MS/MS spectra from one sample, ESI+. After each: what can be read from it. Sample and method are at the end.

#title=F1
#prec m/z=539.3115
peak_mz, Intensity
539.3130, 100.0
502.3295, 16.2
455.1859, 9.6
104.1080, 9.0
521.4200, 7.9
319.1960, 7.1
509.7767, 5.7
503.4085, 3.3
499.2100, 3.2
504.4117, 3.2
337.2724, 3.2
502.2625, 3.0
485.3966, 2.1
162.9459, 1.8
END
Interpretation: Low-mass fragments fit 104.1080 C5H14NO+. Often a marker: 104.1080 (choline); isomers are possible. Formula: undetermined. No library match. Elutes at 88 s.

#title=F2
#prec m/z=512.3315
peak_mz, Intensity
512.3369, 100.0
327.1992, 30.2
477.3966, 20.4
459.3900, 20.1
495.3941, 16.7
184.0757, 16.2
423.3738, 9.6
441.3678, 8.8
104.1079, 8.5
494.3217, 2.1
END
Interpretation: Ion formula C24H51NO8P+; adduct and structure open. This scan alone may not settle the call. Elutes at 78 s.

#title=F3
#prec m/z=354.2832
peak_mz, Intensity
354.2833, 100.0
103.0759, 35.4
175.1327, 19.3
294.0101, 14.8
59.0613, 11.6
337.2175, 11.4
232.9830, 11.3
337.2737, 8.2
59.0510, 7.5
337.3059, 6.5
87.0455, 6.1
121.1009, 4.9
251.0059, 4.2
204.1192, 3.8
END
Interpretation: Ion formula probably C17H40NO6+. This scan alone may not settle the call. Elutes at 62 s.

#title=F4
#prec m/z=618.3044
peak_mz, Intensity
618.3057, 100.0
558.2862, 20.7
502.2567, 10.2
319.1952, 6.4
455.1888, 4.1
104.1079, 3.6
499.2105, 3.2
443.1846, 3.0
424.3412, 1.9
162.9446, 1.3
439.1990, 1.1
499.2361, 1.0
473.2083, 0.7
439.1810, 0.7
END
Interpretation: Losses from the precursor: C2H4O2 to 558.2862. Low-mass fragments fit 104.1079 C5H14NO+. Often a marker: 104.1079 (choline); isomers are possible. Formula: undetermined. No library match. Elutes at 78 s.

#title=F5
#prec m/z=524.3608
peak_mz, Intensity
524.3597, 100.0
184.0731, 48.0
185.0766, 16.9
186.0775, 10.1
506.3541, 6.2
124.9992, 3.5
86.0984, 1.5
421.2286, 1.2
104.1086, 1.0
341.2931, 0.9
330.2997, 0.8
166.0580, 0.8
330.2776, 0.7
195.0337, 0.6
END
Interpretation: Ion formula C26H53NO7P+; adduct and structure open. Likely class: Glycerophospholipids. What was isolated is the M+2 isotope of that ion. Elutes at 103 s.

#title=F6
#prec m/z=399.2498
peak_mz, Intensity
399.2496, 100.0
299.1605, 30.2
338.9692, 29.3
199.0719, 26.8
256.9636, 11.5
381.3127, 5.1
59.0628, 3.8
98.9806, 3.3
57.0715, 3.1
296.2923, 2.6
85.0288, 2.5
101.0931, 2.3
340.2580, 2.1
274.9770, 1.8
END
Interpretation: Ion formula C18H40O7P+; adduct and structure open. This scan alone may not settle the call. Elutes at 75 s.

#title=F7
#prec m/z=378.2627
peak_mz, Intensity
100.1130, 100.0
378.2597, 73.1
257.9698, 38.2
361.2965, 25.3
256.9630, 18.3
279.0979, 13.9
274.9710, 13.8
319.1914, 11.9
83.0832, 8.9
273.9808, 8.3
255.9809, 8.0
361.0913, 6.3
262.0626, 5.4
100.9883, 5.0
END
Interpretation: Losses from the precursor: C3H9N to 319.1914. Low-mass fragments fit 100.1130 C6H14N+. Formula: undetermined. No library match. Elutes at 73 s.

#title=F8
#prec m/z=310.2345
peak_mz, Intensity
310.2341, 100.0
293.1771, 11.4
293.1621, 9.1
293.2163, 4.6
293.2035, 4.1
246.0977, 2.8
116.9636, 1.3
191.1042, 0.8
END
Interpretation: Ion formula C16H33NNaO3+; adduct and structure open. Another ion of the same compound would help confirm this. Elutes at 59 s.

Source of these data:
Organism: Homo sapiens
Study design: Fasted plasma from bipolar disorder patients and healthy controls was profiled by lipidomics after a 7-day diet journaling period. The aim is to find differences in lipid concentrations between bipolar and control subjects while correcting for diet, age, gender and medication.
Sample: clinical group: healthy control; material: fasted plasma; method: positive mode QTOF
Data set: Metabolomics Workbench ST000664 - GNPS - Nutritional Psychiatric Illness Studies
